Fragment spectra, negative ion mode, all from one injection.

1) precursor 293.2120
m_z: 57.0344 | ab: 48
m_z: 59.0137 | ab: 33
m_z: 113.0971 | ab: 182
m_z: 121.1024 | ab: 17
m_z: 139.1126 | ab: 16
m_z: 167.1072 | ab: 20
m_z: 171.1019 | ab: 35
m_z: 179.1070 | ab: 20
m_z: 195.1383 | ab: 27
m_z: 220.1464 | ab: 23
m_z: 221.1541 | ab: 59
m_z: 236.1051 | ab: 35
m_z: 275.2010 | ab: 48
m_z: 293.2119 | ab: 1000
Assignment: The ion is C18H29O3-. CE 27.5.

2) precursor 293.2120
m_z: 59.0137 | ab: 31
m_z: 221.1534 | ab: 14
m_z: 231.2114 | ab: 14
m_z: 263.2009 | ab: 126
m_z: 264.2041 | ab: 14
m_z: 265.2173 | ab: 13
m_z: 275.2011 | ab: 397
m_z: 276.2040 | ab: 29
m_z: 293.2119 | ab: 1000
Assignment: The ion is C18H29O3-. CE 27.5.

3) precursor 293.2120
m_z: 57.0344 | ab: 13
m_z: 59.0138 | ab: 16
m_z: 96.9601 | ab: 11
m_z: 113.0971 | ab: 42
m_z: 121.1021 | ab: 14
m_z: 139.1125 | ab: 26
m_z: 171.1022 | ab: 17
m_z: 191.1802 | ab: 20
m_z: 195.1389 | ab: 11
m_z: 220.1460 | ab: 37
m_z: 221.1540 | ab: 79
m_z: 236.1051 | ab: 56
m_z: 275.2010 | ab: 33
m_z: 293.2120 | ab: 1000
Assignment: The ion is C18H29O3-. CE 27.5.

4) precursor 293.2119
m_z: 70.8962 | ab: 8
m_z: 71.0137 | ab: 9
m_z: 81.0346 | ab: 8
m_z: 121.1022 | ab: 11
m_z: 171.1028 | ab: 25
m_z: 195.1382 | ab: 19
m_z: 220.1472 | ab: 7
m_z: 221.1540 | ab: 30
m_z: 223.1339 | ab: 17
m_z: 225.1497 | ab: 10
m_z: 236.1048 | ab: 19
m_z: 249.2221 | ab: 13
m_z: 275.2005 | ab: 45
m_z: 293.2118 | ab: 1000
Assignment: The ion is C18H29O3-. CE 27.5.

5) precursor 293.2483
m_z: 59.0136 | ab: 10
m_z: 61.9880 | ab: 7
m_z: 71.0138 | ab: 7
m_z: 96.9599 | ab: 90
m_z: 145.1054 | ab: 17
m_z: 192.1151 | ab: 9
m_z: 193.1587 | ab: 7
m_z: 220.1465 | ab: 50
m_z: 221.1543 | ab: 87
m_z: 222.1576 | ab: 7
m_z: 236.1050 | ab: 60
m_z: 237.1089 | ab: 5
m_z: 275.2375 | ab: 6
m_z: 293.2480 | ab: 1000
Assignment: Tentative composition C19H33O2-. CE 27.5.

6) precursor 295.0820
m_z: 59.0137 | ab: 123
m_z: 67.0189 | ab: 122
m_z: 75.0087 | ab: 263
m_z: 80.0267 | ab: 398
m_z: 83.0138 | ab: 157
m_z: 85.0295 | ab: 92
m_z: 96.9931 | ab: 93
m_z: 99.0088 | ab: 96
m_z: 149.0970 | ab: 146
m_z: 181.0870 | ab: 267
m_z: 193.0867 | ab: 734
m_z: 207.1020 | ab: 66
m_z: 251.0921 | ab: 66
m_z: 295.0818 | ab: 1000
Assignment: Tentative composition C14H15O7-. CE 27.5.
Peaks: 295.0818: C14H15O7- precursor; 193.0867: C11H13O3-; 181.0870: C10H13O3-; 149.0970: C10H13O-; 99.0088: C4H3O3-; 96.9931: C4HO3-; 85.0295: C4H5O2-; 83.0138: C4H3O2-; 80.0267: C5H4O-•; 75.0087: C2H3O3-; 67.0189: C4H3O-; 59.0137: C2H3O2-

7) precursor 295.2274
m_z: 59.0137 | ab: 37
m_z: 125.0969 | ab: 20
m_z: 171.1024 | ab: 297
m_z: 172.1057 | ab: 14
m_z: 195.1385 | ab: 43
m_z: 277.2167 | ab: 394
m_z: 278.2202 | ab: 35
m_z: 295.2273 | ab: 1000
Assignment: The ion is C18H31O3-. CE 27.5.

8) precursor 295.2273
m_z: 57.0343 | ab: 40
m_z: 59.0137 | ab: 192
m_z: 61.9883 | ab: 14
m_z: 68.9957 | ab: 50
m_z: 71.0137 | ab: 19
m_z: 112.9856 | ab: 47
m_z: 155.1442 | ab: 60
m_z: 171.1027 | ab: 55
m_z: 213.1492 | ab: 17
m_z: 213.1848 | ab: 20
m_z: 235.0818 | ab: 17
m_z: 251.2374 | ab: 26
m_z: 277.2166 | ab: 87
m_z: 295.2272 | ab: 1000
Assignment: Tentative composition C18H31O3-. CE 27.5.
Peaks: 295.2272: C18H31O3- precursor; 213.1492: C12H21O3- (C6H10 lost); 171.1027: C9H15O3-; 155.1442: C10H19O-; 71.0137: C3H3O2-; 59.0137: C2H3O2-; 57.0343: C3H5O-

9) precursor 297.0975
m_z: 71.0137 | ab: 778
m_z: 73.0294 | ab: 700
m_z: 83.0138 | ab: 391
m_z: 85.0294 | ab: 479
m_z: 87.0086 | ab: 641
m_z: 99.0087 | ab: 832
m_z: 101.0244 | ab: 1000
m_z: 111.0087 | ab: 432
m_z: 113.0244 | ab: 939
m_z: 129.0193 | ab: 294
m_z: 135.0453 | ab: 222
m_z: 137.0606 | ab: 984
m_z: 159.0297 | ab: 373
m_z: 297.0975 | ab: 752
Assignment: Tentative composition C14H17O7-. CE 27.5.
Peaks: 297.0975: C14H17O7- precursor; 159.0297: C6H7O5-; 137.0606: C8H9O2-; 135.0453: C8H7O2-; 129.0193: C5H5O4-; 113.0244: C5H5O3-; 111.0087: C5H3O3-; 101.0244: C4H5O3-; 99.0087: C4H3O3-; 87.0086: C3H3O3-; 85.0294: C4H5O2-; 83.0138: C4H3O2-; 73.0294: C3H5O2-; 71.0137: C3H3O2-

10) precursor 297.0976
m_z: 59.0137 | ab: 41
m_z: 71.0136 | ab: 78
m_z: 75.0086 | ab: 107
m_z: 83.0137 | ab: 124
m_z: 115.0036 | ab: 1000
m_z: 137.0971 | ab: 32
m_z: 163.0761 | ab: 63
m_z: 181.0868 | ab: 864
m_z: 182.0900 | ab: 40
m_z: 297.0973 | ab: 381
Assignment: Tentative composition C14H17O7-. CE 27.5.
Peaks: 297.0973: C14H17O7- precursor; 181.0868: C10H13O3-; 163.0761: C10H11O2-; 115.0036: C4H3O4-; 83.0137: C4H3O2-; 75.0086: C2H3O3-; 71.0136: C3H3O2-; 59.0137: C2H3O2-

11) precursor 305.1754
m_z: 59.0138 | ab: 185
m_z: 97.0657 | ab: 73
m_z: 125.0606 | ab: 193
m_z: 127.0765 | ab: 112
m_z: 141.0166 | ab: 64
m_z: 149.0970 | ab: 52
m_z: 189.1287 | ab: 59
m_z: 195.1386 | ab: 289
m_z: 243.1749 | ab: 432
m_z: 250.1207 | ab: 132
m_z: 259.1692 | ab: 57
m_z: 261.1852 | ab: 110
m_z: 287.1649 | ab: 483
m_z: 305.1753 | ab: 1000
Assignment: The ion is C18H25O4-. CE 27.5.

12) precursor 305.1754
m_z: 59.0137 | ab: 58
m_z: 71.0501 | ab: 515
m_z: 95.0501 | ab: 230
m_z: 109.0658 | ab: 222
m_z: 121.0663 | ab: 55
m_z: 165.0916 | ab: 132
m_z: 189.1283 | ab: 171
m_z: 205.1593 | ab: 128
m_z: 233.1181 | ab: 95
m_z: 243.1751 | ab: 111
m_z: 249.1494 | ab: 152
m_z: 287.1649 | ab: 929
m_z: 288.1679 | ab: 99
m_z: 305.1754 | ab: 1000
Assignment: The ion is C18H25O4-. CE 27.5.
Peaks: 305.1754: C18H25O4- precursor; 249.1494: C15H21O3- (C3H4O lost); 243.1751: C17H23O- (CH2O3 lost); 233.1181: C14H17O3- (C4H8O lost); 205.1593: C14H21O-; 189.1283: C13H17O-; 165.0916: C10H13O2-; 121.0663: C8H9O-; 109.0658: C7H9O-; 95.0501: C6H7O-; 71.0501: C4H7O-; 59.0137: C2H3O2-

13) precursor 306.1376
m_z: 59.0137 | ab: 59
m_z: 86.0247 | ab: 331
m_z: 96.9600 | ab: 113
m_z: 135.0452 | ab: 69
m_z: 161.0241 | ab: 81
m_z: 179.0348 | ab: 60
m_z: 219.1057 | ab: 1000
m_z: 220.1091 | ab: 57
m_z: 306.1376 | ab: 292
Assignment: Tentative composition C13H24NO5S-. CE 27.5.
Peaks: 306.1376: C13H24NO5S- precursor; 219.1057: C10H19O3S- (C3H5NO2 lost); 161.0241: C9H5O3-; 135.0452: C8H7O2-; 96.9600: HO4S-; 86.0247: C3H4NO2-; 59.0137: C2H3O2-

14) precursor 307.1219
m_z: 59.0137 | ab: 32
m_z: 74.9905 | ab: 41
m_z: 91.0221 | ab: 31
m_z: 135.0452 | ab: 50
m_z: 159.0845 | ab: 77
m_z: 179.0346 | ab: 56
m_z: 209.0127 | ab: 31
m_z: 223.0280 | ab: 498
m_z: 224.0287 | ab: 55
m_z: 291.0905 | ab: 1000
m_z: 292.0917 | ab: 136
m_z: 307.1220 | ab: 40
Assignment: Tentative formulas, best first: C16H20ClN2O2- (51% of fragment height). CE 27.5.

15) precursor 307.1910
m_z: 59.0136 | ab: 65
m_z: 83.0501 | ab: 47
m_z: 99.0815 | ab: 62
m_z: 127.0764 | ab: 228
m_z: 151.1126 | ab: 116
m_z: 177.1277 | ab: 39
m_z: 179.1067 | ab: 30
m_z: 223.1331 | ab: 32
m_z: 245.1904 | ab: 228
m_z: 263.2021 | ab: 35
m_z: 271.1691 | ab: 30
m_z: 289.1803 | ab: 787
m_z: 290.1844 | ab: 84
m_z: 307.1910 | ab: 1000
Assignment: The ion is C18H27O4-. CE 27.5.

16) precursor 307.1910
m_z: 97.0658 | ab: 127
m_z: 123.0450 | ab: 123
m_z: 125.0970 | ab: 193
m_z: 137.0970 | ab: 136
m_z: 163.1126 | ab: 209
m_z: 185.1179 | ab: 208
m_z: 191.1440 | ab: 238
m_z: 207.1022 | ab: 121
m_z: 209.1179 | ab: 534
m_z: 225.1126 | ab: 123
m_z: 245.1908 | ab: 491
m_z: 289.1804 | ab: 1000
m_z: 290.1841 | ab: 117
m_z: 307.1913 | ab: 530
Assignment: The ion is C18H27O4-. CE 27.5.
Peaks: 307.1913: C18H27O4- precursor; 245.1908: C17H25O- (CH2O3 lost); 209.1179: C12H17O3- (C6H10O lost); 207.1022: C12H15O3-; 191.1440: C13H19O-; 185.1179: C10H17O3-; 163.1126: C11H15O-; 137.0970: C9H13O-; 125.0970: C8H13O-; 123.0450: C7H7O2-; 97.0658: C6H9O-

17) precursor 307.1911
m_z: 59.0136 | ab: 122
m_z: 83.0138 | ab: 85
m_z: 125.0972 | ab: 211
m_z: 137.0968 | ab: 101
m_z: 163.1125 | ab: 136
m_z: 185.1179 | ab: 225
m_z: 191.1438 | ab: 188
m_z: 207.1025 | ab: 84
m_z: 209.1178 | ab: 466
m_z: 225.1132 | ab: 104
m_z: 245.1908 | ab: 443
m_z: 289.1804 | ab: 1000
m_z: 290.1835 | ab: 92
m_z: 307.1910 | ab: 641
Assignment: The ion is C18H27O4-. CE 27.5.
Peaks: 307.1910: C18H27O4- precursor; 245.1908: C17H25O- (CH2O3 lost); 225.1132: C12H17O4- (C6H10 lost); 207.1025: C12H15O3-; 191.1438: C13H19O-; 185.1179: C10H17O3-; 163.1125: C11H15O-; 137.0968: C9H13O-; 125.0972: C8H13O-; 83.0138: C4H3O2-; 59.0136: C2H3O2-

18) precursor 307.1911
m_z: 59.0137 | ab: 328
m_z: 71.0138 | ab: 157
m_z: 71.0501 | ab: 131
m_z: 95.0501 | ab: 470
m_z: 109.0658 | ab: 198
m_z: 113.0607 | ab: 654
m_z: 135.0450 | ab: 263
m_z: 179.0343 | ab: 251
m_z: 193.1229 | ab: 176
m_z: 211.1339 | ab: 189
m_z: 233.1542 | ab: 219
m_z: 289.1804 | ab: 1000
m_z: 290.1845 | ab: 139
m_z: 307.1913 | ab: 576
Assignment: The ion is C18H27O4-. CE 27.5.
Peaks: 307.1913: C18H27O4- precursor; 211.1339: C12H19O3- (C6H8O lost); 193.1229: C12H17O2-; 135.0450: C8H7O2-; 113.0607: C6H9O2-; 109.0658: C7H9O-; 95.0501: C6H7O-; 71.0501: C4H7O-; 71.0138: C3H3O2-; 59.0137: C2H3O2-

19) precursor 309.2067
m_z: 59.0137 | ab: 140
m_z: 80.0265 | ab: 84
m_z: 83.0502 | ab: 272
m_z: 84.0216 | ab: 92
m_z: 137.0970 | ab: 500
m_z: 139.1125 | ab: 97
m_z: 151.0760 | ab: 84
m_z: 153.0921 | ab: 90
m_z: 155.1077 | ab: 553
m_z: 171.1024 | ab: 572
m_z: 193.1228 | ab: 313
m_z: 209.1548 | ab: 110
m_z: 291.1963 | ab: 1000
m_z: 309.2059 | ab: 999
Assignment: Mass differences fit H2O to 291.1963. By mass alone: 155.1077 C9H15O2-, 137.0970 C9H13O-, 83.0502 C5H7O-, 59.0137 C2H3O2-. CE 27.5.

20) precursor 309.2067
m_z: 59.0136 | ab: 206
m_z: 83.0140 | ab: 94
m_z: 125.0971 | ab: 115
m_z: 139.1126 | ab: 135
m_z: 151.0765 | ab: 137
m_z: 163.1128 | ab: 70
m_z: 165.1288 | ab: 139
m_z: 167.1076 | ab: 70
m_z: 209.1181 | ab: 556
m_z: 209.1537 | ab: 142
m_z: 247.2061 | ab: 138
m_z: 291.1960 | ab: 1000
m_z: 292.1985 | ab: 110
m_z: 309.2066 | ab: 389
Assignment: The ion is C18H29O4-. CE 27.5.

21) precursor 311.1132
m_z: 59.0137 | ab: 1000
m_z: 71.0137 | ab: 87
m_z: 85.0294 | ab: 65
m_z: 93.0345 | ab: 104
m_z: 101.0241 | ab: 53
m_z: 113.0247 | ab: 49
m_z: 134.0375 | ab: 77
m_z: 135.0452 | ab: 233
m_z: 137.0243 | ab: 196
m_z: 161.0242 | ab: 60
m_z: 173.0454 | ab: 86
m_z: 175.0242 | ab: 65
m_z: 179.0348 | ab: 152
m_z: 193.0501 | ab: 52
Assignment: Tentative composition C15H19O7-. CE 27.5.
Peaks: 179.0348: C9H7O4-; 173.0454: C7H9O5-; 161.0242: C9H5O3-; 137.0243: C7H5O3-; 135.0452: C8H7O2-; 113.0247: C5H5O3-; 101.0241: C4H5O3-; 93.0345: C6H5O-; 85.0294: C4H5O2-; 71.0137: C3H3O2-; 59.0137: C2H3O2-

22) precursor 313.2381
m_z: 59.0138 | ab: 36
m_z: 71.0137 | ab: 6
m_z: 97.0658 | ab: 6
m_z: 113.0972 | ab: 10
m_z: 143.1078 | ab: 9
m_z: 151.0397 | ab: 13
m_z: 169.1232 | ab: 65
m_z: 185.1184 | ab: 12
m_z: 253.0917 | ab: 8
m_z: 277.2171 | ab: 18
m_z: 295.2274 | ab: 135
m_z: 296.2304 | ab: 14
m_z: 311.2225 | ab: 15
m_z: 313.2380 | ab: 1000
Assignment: The ion is C18H33O4-. CE 27.5.

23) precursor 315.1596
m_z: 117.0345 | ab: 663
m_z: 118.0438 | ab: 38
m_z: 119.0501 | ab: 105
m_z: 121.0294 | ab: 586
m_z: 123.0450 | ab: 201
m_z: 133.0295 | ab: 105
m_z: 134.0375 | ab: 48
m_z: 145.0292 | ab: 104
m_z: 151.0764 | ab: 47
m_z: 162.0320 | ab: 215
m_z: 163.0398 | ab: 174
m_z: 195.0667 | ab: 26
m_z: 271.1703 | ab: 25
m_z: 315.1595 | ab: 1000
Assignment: By mass alone: 123.0450 C7H7O2-, 121.0294 C7H5O2-, 119.0501 C8H7O-, 117.0345 C8H5O-. CE 27.5.

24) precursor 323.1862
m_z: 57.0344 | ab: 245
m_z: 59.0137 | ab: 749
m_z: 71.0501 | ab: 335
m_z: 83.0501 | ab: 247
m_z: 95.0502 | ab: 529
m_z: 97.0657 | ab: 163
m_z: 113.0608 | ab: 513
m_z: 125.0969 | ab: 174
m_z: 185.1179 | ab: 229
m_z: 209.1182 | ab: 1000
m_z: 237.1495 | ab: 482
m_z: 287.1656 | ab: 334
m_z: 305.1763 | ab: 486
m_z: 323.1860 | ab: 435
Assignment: Tentatively the lipid FA 18:4;O3 (C18H28O5, [M-H]-). CE 27.5.
Peaks: 323.1860: C18H27O5- precursor; 305.1763: C18H25O4- (H2O lost); 287.1656: C18H23O3- (2 H2O lost); 237.1495: C14H21O3- (C4H6O2 lost); 209.1182: C12H17O3-; 185.1179: C10H17O3-; 125.0969: C8H13O-; 113.0608: C6H9O2-; 97.0657: C6H9O-; 95.0502: C6H7O-; 83.0501: C5H7O-; 71.0501: C4H7O-; 59.0137: C2H3O2-; 57.0344: C3H5O-

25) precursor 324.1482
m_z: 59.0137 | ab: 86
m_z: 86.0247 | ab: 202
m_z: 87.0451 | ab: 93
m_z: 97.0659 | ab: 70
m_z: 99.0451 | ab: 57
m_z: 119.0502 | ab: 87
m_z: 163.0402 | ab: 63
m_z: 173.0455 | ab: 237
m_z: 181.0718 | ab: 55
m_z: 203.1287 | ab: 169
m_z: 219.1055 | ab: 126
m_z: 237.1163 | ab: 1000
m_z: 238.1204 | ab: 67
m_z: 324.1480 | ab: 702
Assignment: By mass alone: 99.0451 C5H7O2-, 97.0659 C6H9O-, 87.0451 C4H7O2-, 86.0247 C3H4NO2-, 59.0137 C2H3O2-. CE 27.5.

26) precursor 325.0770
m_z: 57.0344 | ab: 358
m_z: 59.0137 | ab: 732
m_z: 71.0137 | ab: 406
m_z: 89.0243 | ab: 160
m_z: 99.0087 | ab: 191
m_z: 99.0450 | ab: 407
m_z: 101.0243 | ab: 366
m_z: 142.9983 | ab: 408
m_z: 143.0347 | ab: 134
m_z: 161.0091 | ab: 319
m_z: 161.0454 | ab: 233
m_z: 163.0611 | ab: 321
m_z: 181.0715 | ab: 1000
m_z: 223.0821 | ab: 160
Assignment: By mass alone: 101.0243 C4H5O3-, 99.0450 C5H7O2-, 99.0087 C4H3O3-, 89.0243 C3H5O3-, 71.0137 C3H3O2-, 59.0137 C2H3O2-, 57.0344 C3H5O-. Often a marker: 89.0243 (lactate); isomers are possible. CE 27.5.

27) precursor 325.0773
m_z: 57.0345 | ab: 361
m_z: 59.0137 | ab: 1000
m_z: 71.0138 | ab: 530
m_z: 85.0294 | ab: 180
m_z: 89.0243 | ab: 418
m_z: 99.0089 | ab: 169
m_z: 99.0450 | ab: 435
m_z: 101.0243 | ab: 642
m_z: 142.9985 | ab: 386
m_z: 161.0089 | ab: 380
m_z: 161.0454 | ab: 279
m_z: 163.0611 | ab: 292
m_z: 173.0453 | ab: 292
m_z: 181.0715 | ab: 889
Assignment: By mass alone: 142.9985 C5H3O5-, 101.0243 C4H5O3-, 99.0450 C5H7O2-, 99.0089 C4H3O3-, 89.0243 C3H5O3-, 85.0294 C4H5O2-, 71.0138 C3H3O2-, 59.0137 C2H3O2-, 57.0345 C3H5O-. Often a marker: 89.0243 (lactate); isomers are possible. CE 27.5.

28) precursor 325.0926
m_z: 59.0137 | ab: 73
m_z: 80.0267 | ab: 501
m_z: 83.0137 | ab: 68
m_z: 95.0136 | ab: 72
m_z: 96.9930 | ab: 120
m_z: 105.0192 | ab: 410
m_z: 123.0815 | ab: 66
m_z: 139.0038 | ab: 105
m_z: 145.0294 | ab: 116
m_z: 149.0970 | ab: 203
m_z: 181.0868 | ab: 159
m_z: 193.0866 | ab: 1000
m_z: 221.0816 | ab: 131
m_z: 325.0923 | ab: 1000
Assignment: Tentative composition C15H17O8-. CE 27.5.
Peaks: 325.0923: C15H17O8- precursor; 221.0816: C12H13O4-; 193.0866: C11H13O3-; 181.0868: C10H13O3-; 149.0970: C10H13O-; 145.0294: C9H5O2-; 123.0815: C8H11O-; 105.0192: C3H5O4-; 96.9930: C4HO3-; 95.0136: C5H3O2-; 83.0137: C4H3O2-; 80.0267: C5H4O-•; 59.0137: C2H3O2-
Candidates for C15H18O8 [M-H]-, with the chance of each: COc1cc(O)c(CCC(=O)O)cc1C1OC(=O)C(C)(O)C1O: 0.14; none of these: 0.86

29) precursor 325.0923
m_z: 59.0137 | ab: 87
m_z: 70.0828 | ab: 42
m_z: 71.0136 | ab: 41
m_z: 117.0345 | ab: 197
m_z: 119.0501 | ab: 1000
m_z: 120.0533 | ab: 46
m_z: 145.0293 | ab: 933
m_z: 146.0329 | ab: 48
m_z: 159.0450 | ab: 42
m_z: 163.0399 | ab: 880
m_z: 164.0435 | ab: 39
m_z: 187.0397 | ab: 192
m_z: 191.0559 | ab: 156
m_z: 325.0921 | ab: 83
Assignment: Tentatively O=C(C=Cc1ccc(O)cc1)OC1C(O)OC(CO)C(O)C1O or a related isomer (C15H18O8, [M-H]-). CE 27.5.
Peaks: 325.0921: C15H17O8- precursor; 191.0559: C7H11O6-; 187.0397: C11H7O3-; 163.0399: C9H7O3-; 159.0450: C10H7O2-; 145.0293: C9H5O2-; 119.0501: C8H7O-; 117.0345: C8H5O-; 71.0136: C3H3O2-; 59.0137: C2H3O2-
Candidates for C15H18O8 [M-H]-, with the chance of each: O=C(C=Cc1ccc(O)cc1)OC1C(O)OC(CO)C(O)C1O: 0.21; O=C(C=Cc1ccc(O)cc1)OC1C(CO)OC(O)C(O)C1O: 0.03; none of these: 0.76

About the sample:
Species named by the depositors: Osmanthus fragrans
Acquired on: Q Exactive
Title: Reference metabolome of Osmanthus fragrans, several tissues, redundant spectra removed
